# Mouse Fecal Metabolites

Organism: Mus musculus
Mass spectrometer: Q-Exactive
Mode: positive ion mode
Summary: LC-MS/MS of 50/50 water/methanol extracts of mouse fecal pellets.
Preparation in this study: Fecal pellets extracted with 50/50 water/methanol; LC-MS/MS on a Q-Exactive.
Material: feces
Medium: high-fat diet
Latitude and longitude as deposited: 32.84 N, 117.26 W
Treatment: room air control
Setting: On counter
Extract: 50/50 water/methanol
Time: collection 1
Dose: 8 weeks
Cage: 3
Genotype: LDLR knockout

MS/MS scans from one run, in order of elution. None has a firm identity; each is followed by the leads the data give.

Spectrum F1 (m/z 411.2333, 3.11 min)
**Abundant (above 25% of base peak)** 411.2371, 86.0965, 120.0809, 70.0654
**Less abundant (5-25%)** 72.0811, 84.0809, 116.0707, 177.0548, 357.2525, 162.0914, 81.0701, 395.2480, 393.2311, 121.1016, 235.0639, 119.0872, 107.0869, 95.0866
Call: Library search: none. Ranked ion formulas (unconfirmed): C17H35N2O9+ 0.11. Small ions: 120.0809 C8H10N+, 116.0707 C5H10NO2+, 107.0869 C8H11+, 95.0866 C7H11+, 86.0965 C5H12N+, 84.0809 C5H10N+, 81.0701 C6H9+, 72.0811 C4H10N+, 70.0654 C4H8N+.

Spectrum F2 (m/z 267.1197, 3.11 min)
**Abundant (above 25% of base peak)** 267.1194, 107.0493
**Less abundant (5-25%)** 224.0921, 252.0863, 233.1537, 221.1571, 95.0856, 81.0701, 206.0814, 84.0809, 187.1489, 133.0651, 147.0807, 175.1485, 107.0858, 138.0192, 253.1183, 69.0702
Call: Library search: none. Formula: undetermined. Small ions: 107.0858 C8H11+, 95.0856 C7H11+, 84.0809 C5H10N+, 81.0701 C6H9+, 69.0702 C5H9+.

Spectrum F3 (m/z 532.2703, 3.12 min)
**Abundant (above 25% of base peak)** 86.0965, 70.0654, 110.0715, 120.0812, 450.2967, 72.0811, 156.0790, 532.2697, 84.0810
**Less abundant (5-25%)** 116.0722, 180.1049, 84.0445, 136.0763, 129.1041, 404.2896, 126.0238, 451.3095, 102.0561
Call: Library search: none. Ranked ion formulas (unconfirmed): C27H43NNaO6S+ 0.08. Small ions: 120.0812 C8H10N+, 116.0722 C5H10NO2+, 102.0561 C4H8NO2+, 86.0965 C5H12N+, 84.0810 C5H10N+, 84.0445 C4H6NO+, 72.0811 C4H10N+, 70.0654 C4H8N+.

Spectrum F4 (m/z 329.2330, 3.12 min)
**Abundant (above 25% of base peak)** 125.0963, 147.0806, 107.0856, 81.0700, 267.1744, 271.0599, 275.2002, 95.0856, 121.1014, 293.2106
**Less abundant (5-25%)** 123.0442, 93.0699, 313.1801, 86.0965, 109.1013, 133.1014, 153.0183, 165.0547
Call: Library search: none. Formula: undetermined. Neutral losses: 2 H2O to 293.2106, 3 H2O to 275.2002. Small ions: 133.1014 C10H13+, 109.1013 C8H13+, 107.0856 C8H11+, 95.0856 C7H11+, 93.0699 C7H9+, 86.0965 C5H12N+, 81.0700 C6H9+.

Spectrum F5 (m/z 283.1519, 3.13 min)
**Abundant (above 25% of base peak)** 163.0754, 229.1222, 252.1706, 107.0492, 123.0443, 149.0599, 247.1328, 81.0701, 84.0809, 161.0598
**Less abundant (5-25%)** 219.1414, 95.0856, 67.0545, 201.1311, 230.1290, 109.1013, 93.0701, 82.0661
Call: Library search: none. Formula: undetermined. Neutral losses: 2 H2O to 247.1328, 3 H2O to 229.1222. Small ions: 109.1013 C8H13+, 95.0856 C7H11+, 93.0701 C7H9+, 84.0809 C5H10N+, 82.0661 C5H8N+, 81.0701 C6H9+, 67.0545 C5H7+.

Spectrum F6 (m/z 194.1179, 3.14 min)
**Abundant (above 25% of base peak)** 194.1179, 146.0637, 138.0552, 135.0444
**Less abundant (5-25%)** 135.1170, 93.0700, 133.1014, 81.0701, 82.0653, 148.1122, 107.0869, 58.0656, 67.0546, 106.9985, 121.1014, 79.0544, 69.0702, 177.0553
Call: Ion formula probably C11H16NO2+.
Peak formulas, by exact mass: 58.0656 C3H8N+; 67.0546 C5H7+; 69.0702 C5H9+; 79.0544 C6H7+; 81.0701 C6H9+; 82.0653 C5H8N+; 93.0700 C7H9+; 107.0869 C8H11+ (loss of C3H5NO2); 133.1014 C10H13+ (loss of CH3NO2); 135.0444 C8H7O2+ (loss of C3H9N); 135.1170 C10H15+ (loss of CHNO2); 138.0552 C7H8NO2+ (loss of C4H8); 148.1122 C10H14N+ (loss of CH2O2); 194.1179 C11H16NO2+ (precursor)

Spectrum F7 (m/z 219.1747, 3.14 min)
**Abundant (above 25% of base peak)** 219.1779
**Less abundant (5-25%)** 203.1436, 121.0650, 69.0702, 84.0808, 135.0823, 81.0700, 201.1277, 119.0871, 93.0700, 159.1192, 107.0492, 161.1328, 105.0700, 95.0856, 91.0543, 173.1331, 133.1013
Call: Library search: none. Formula: undetermined. Neutral losses: C2H6O to 173.1331. Small ions: 173.1331 C13H17+, 161.1328 C12H17+, 133.1013 C10H13+, 105.0700 C8H9+, 95.0856 C7H11+, 93.0700 C7H9+, 91.0543 C7H7+, 81.0700 C6H9+, 69.0702 C5H9+.

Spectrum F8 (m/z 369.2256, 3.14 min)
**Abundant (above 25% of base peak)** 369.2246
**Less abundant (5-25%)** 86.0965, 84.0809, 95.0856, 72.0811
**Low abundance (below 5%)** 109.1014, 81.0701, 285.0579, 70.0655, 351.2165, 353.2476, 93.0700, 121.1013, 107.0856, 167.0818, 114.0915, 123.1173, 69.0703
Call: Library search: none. Formula: undetermined. Neutral losses: H2O to 351.2165. Small ions: 123.1173 C9H15+, 109.1014 C8H13+, 107.0856 C8H11+, 95.0856 C7H11+, 93.0700 C7H9+, 86.0965 C5H12N+, 84.0809 C5H10N+, 81.0701 C6H9+, 72.0811 C4H10N+, 70.0655 C4H8N+, 69.0703 C5H9+.

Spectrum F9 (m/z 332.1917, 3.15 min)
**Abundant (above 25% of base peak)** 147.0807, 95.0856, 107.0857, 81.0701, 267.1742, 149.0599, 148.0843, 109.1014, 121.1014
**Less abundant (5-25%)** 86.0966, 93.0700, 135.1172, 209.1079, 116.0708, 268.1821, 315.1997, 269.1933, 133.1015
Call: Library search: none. Formula: undetermined. Small ions: 135.1172 C10H15+, 133.1015 C10H13+, 116.0708 C5H10NO2+, 109.1014 C8H13+, 107.0857 C8H11+, 95.0856 C7H11+, 93.0700 C7H9+, 86.0966 C5H12N+, 81.0701 C6H9+.

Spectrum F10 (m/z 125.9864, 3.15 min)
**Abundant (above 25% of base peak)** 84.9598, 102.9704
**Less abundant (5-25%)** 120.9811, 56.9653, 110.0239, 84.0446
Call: Likely calcium adduct ion: CaC3H4NO2+.

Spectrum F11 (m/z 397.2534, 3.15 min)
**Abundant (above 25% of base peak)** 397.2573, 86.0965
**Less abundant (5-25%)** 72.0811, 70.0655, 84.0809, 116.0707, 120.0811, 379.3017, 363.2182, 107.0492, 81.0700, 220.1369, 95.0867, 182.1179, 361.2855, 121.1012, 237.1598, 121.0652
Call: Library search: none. Formula: undetermined. Small ions: 120.0811 C8H10N+, 116.0707 C5H10NO2+, 95.0867 C7H11+, 86.0965 C5H12N+, 84.0809 C5H10N+, 81.0700 C6H9+, 72.0811 C4H10N+, 70.0655 C4H8N+.

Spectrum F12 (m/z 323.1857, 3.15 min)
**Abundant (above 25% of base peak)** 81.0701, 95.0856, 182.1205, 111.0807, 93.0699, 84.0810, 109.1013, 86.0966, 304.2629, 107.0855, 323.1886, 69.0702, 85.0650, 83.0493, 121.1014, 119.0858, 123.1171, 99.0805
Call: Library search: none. Formula: undetermined. Small ions: 123.1171 C9H15+, 119.0858 C9H11+, 109.1013 C8H13+, 107.0855 C8H11+, 95.0856 C7H11+, 93.0699 C7H9+, 86.0966 C5H12N+, 84.0810 C5H10N+, 81.0701 C6H9+, 69.0702 C5H9+.

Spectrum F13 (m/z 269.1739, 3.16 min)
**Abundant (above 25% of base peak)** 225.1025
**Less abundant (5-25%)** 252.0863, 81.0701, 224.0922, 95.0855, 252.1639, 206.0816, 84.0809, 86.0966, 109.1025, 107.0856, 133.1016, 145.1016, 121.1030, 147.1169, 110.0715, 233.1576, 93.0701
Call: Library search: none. Formula: undetermined. Small ions: 147.1169 C11H15+, 133.1016 C10H13+, 109.1025 C8H13+, 107.0856 C8H11+, 95.0855 C7H11+, 93.0701 C7H9+, 86.0966 C5H12N+, 84.0809 C5H10N+, 81.0701 C6H9+.

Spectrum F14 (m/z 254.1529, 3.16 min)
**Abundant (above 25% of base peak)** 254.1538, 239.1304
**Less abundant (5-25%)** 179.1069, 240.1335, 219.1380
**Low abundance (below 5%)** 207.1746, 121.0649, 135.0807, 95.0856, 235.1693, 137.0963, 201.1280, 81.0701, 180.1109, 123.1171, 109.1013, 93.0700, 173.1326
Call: Ion formula probably C17H20NO+.
Peak formulas, by exact mass: 81.0701 C6H9+; 93.0700 C7H9+; 95.0856 C7H11+; 109.1013 C8H13+; 121.0649 C8H9O+; 123.1171 C9H15+; 135.0807 C9H11O+; 137.0963 C9H13O+; 173.1326 C13H17+ (loss of C4H3NO); 201.1280 C14H17O+ (loss of C3H3N); 254.1538 C17H20NO+ (precursor)

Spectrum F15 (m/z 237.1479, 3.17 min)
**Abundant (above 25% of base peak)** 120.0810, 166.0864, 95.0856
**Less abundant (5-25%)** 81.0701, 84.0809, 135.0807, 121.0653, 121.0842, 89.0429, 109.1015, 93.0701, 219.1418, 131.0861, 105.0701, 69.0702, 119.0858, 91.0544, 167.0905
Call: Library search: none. Formula: undetermined. Small ions: 131.0861 C10H11+, 119.0858 C9H11+, 109.1015 C8H13+, 105.0701 C8H9+, 95.0856 C7H11+, 93.0701 C7H9+, 91.0544 C7H7+, 84.0809 C5H10N+, 81.0701 C6H9+, 69.0702 C5H9+.

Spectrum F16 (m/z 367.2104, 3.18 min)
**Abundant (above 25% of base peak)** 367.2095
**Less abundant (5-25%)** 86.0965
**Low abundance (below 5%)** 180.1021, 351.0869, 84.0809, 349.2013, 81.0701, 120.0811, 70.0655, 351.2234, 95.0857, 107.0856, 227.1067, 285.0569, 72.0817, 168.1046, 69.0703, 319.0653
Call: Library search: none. Formula: undetermined. Neutral losses: H2O to 349.2013. Small ions: 120.0811 C8H10N+, 107.0856 C8H11+, 95.0857 C7H11+, 86.0965 C5H12N+, 84.0809 C5H10N+, 81.0701 C6H9+, 72.0817 C4H10N+, 70.0655 C4H8N+, 69.0703 C5H9+.

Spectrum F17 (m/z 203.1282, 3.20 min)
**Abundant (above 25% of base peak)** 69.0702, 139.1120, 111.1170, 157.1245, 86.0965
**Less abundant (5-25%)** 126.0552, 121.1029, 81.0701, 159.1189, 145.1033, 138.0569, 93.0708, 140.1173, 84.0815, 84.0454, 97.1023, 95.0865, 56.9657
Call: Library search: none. Ranked ion formulas (unconfirmed): C11H15N4+ 0.15. Neutral losses: CH2O2 + H2O to 139.1120. Small ions: 111.1170 C8H15+, 97.1023 C7H13+, 95.0865 C7H11+, 86.0965 C5H12N+, 84.0815 C5H10N+, 81.0701 C6H9+, 69.0702 C5H9+.

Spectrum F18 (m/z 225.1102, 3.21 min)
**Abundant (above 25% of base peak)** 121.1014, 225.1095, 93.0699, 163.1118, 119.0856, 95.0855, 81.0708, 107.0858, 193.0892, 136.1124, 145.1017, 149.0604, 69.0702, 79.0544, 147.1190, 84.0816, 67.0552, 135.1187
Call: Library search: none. Formula: undetermined. Small ions: 119.0856 C9H11+, 95.0855 C7H11+, 93.0699 C7H9+, 84.0816 C5H10N+, 81.0708 C6H9+, 69.0702 C5H9+, 67.0552 C5H7+.

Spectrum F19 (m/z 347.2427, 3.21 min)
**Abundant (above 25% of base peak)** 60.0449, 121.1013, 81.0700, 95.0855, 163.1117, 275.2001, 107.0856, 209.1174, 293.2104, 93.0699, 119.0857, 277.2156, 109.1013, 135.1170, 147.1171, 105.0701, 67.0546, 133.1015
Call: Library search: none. Ranked ion formulas (unconfirmed): C19H31N4O2+ 0.12. Neutral losses: 3 H2O to 293.2104. Small ions: 147.1171 C11H15+, 135.1170 C10H15+, 133.1015 C10H13+, 119.0857 C9H11+, 109.1013 C8H13+, 107.0856 C8H11+, 105.0701 C8H9+, 95.0855 C7H11+, 93.0699 C7H9+, 81.0700 C6H9+, 67.0546 C5H7+, 60.0449 C2H6NO+.

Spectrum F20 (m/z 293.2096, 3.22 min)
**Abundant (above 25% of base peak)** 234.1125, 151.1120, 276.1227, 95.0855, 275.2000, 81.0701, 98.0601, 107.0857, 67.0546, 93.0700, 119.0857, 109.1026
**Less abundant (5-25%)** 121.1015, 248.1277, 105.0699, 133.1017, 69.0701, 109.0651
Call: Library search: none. Formula: undetermined. Neutral losses: H2O to 275.2000. Small ions: 133.1017 C10H13+, 119.0857 C9H11+, 109.1026 C8H13+, 107.0857 C8H11+, 105.0699 C8H9+, 95.0855 C7H11+, 93.0700 C7H9+, 81.0701 C6H9+, 69.0701 C5H9+, 67.0546 C5H7+.

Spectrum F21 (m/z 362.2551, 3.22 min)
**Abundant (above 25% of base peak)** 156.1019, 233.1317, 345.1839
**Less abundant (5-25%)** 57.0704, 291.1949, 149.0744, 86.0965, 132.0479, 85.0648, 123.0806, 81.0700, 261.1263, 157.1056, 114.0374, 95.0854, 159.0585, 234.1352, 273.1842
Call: Ion formula probably C18H36NO6+. A better scan would help confirm this.
Peak formulas, by exact mass: 57.0704 C4H9+; 81.0700 C6H9+; 85.0648 C5H9O+; 95.0854 C7H11+; 123.0806 C8H11O+; 156.1019 C8H14NO2+; 273.1842 C18H25O2+ (loss of H11NO4); 291.1949 C18H27O3+ (loss of H9NO3)

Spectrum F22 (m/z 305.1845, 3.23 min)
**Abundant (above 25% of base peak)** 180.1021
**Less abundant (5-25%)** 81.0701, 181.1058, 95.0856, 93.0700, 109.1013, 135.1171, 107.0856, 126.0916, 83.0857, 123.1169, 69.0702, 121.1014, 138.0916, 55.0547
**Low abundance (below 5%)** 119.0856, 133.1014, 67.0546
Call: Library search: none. Ranked ion formulas (unconfirmed): C17H25N2O3+ 0.10. Small ions: 135.1171 C10H15+, 123.1169 C9H15+, 109.1013 C8H13+, 107.0856 C8H11+, 95.0856 C7H11+, 93.0700 C7H9+, 83.0857 C6H11+, 81.0701 C6H9+, 69.0702 C5H9+, 55.0547 C4H7+.

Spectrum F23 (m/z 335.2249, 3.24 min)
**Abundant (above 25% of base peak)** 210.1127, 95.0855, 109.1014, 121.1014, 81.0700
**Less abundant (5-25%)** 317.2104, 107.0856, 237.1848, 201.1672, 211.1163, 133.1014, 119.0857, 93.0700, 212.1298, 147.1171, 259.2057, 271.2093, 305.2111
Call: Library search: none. Formula: undetermined. Neutral losses: CH2O2 + H2O to 271.2093. Small ions: 147.1171 C11H15+, 133.1014 C10H13+, 119.0857 C9H11+, 109.1014 C8H13+, 107.0856 C8H11+, 95.0855 C7H11+, 93.0700 C7H9+, 81.0700 C6H9+.

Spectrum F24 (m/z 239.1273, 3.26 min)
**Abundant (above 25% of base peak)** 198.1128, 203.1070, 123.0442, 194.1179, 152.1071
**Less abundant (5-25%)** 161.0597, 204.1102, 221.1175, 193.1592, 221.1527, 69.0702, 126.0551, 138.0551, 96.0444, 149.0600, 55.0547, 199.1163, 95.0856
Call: Ion formula probably C13H19O4+. Possibly formed in the source. Much of the strong signal is not assigned to this ion.

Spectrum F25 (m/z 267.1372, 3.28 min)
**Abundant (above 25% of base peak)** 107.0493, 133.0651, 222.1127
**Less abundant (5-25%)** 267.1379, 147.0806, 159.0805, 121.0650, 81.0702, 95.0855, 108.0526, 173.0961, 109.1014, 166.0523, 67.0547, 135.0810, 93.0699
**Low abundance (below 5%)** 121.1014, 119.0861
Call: Likely formula C18H18O2 ([M+H]+, ion C18H19O2+).
Candidates for C18H18O2 [M+H]+, with the chance of each: 4b,5,6,10b,11,12-hexahydrochrysene-2,8-diol, Oc1ccc2c(c1)CCC1c3ccc(O)cc3CCC21, p=0.07; Oc1ccc2c(c1)CCC1(C2)Cc2ccc(O)cc2C1, p=0.05; Oc1ccc2c(c1)CC1(CC2)Cc2ccc(O)cc2C1, p=0.04; not listed, p=0.84
Peak formulas, by exact mass: 67.0547 C5H7+; 81.0702 C6H9+; 93.0699 C7H9+; 95.0855 C7H11+; 107.0493 C7H7O+; 109.1014 C8H13+; 119.0861 C9H11+; 121.0650 C8H9O+; 133.0651 C9H9O+; 135.0810 C9H11O+; 147.0806 C10H11O+; 159.0805 C11H11O+; 173.0961 C12H13O+ (loss of C6H6O); 267.1379 C18H19O2+ (precursor)
